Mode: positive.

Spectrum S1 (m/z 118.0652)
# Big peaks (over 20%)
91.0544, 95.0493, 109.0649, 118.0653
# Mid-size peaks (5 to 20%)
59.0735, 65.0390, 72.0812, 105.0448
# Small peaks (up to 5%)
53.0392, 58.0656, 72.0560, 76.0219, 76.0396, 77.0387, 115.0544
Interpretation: Ion formula C8H8N+; adduct and structure open. tR 2.4 min.

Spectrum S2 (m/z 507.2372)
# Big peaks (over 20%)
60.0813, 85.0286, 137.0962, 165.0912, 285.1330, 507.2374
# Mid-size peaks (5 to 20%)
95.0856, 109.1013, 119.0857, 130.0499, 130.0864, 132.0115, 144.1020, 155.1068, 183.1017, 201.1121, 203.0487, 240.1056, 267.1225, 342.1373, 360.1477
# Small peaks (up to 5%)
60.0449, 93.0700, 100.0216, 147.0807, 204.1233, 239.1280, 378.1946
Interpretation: Candidate ion formulas, none certain: C22H39N2O9S+ (score 0.09, explains 100%). Small ions: 130.0499 C5H8NO3+, 119.0857 C9H11+, 109.1013 C8H13+, 95.0856 C7H11+, 93.0700 C7H9+, 85.0286 C4H5O2+, 60.0813 C3H10N+, 60.0449 C2H6NO+. tR 2.3 min.

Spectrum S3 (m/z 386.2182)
# Big peaks (over 20%)
60.0813 [C3H10N+], 85.0286 [C4H5O2+], 119.0856 [C9H11+], 147.0806 [C10H11O+], 161.0963 [C11H13O+], 189.0912 [C12H13O2+], 211.0944, 231.0542, 386.2178 [C19H32NO7+ (precursor)]
# Mid-size peaks (5 to 20%)
91.0543 [C7H7+], 93.0700 [C7H9+], 105.0700 [C8H9+], 107.0492 [C7H7O+], 133.1013 [C10H13+], 137.0963 [C9H13O+], 144.1020 [C7H14NO2+], 147.1170 [C11H15+], 157.0498 [C7H9O4+], 165.0912 [C10H13O2+], 171.0807 [C12H11O+], 193.1223 [C12H17O2+], 207.1018 [C12H15O3+], 213.0434, 249.0648, 291.1226 [C16H19O5+ (C3H13NO2 lost)]
# Small peaks (up to 5%)
95.0492 [C6H7O+], 143.0859 [C11H11+], 175.1119 [C12H15O+]
Interpretation: Ion C19H32NO7+, likely [M+H]+ of C19H31NO7; structure open. tR 2.3 min.

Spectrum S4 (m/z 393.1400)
# Big peaks (over 20%)
135.0805 [C9H11O+], 163.0756 [C10H11O2+], 181.0861 [C10H13O3+], 199.0965 [C10H15O4+], 259.0826, 393.1412 [C17H21N4O7+ (precursor)]
# Mid-size peaks (5 to 20%)
57.0340 [C3H5O+], 69.0339 [C4H5O+], 71.0495 [C4H7O+], 81.0338 [C5H5O+], 85.0286 [C4H5O2+], 93.0700 [C7H9+], 99.0442 [C5H7O2+], 100.0758 [C5H10NO+], 107.0857 [C8H11+], 113.0598 [C6H9O2+], 117.0696 [C9H9+], 120.0809 [C8H10N+], 121.0649 [C8H9O+], 122.0272, 123.0553 [C6H7N2O+], 136.0757 [C8H10NO+], 153.0911 [C9H13O2+], 169.1337 [C9H17N2O+], 188.0828 [C10H10N3O+], 199.1458, 217.1230 [C14H17O2+], 375.1284 [C17H19N4O6+ (H2O lost)]
Interpretation: Ion C17H21N4O7+, likely [M+H]+ of C17H20N4O7; structure open. Likely class: Pteridines and derivatives. tR 2.3 min.
Ranked candidates for C17H20N4O7 [M+H]+: 6% Cc1cc2nc3c(=O)[nH]c(=O)nc-3n(CC(O)C(O)C(O)CO)c2cc1CO | 5% Riboflavol, Cc1cc2nc3c(=O)n(O)c(=O)nc-3n(CC(O)C(O)C(O)CO)c2cc1C | 3% Cc1cc2c(nc3c(=O)[nH]c(=O)nc-3n2CC(O)C(O)C(O)CO)c(O)c1C (in silico) | 86% something else

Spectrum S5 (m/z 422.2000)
# Big peaks (over 20%)
81.0701 [C6H9+], 84.0810, 93.0700 [C7H9+], 105.0700 [C8H9+], 119.0857 [C9H11+], 131.0856 [C10H11+], 133.1013 [C10H13+], 147.1170 [C11H15+], 175.1120 [C12H15O+], 193.1225 [C12H17O2+], 211.1323 [C12H19O3+]
# Mid-size peaks (5 to 20%)
83.0494 [C5H7O+], 85.0286 [C4H5O2+], 91.0543 [C7H7+], 95.0857 [C7H11+], 97.0649 [C6H9O+], 107.0856 [C8H11+], 109.0649 [C7H9O+], 111.0806 [C7H11O+], 123.0805 [C8H11O+], 133.0649 [C9H9O+], 137.0962 [C9H13O+], 151.1119 [C10H15O+], 157.1014 [C12H13+], 165.1277 [C11H17O+], 229.1432 [C12H21O4+], 254.1574, 359.2007
Interpretation: Ion formula probably C18H32NO10+. tR 2.3 min.

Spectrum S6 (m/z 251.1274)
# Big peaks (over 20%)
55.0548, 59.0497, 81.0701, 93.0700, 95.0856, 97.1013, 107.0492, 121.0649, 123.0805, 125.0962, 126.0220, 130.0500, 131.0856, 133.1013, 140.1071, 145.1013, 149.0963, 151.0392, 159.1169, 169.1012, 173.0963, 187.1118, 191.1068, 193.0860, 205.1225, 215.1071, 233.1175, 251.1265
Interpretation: Losses from the precursor: H2O to 233.1175, CH2O2 to 205.1225, C2H4O2 to 191.1068, CH2O2 + H2O to 187.1118. Small ions: 159.1169 C12H15+, 145.1013 C11H13+, 133.1013 C10H13+, 131.0856 C10H11+, 97.1013 C7H13+, 95.0856 C7H11+, 93.0700 C7H9+, 81.0701 C6H9+, 59.0497 C3H7O+, 55.0548 C4H7+. tR 2.4 min.

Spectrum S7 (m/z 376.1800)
# Big peaks (over 20%)
81.0701 [C6H9+], 85.0286 [C4H5O2+], 88.0395 [C3H6NO2+], 91.0544 [C7H7+], 93.0700 [C7H9+], 105.0700 [C8H9+], 117.0699 [C9H9+], 119.0857 [C9H11+], 129.0547 [C6H9O3+], 131.0857 [C10H11+], 133.1013 [C10H13+], 135.1169 [C10H15+], 151.1119 [C10H15O+], 155.0706 [C8H11O3+], 159.1170 [C12H15+], 179.1068 [C11H15O2+], 219.1384 [C14H19O2+], 237.1488 [C14H21O3+], 376.1789 [C17H30NO6S+ (precursor)]
# Mid-size peaks (5 to 20%)
60.0813 [C3H10N+], 79.0545 [C6H7+], 95.0856 [C7H11+], 107.0857 [C8H11+], 109.1013 [C8H13+], 165.0913 [C10H13O2+], 173.1326 [C13H17+], 177.1275 [C12H17O+], 183.1015 [C10H15O3+]
Interpretation: Ion formula probably C17H30NO6S+. This scan alone may not settle the call. tR 2.4 min.

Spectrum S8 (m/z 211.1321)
# Big peaks (over 20%)
57.0340 [C3H5O+], 67.0546 [C5H7+], 69.0702 [C5H9+], 71.0495 [C4H7O+], 79.0545 [C6H7+], 81.0701 [C6H9+], 83.0857 [C6H11+], 91.0543 [C7H7+], 93.0700 [C7H9+], 95.0492 [C6H7O+], 95.0856 [C7H11+], 97.0649 [C6H9O+], 105.0700 [C8H9+], 107.0856 [C8H11+], 109.0649 [C7H9O+], 119.0856 [C9H11+ (C3H8O3 lost)], 133.0649 [C9H9O+ (C3H10O2 lost)], 133.1012 [C10H13+ (C2H6O3 lost)], 135.0441, 137.0963 [C9H13O+ (C3H6O2 lost)], 147.0806 [C10H11O+ (C2H8O2 lost)], 147.1169 [C11H15+ (CH2O2 + H2O lost)], 151.0755 [C9H11O2+ (C3H8O lost)], 151.1119 [C10H15O+ (C2H4O2 lost)], 165.1277 [C11H17O+ (CH2O2 lost)], 175.1120 [C12H15O+ (2 H2O lost)], 193.1225 [C12H17O2+ (H2O lost)]
# Mid-size peaks (5 to 20%)
85.0286 [C4H5O2+]
Interpretation: Ion formula C12H19O3+; adduct and structure open. This scan alone may not settle the call. tR 2.3 min.

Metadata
Organism: Homo sapiens
Instrument: Q Exactive
Material: urine
Method: C18 positive ESI, Q Exactive
Clinical group: healthy
Extract: methanol
Title: Amerindians UrbanizationGradient
MassIVE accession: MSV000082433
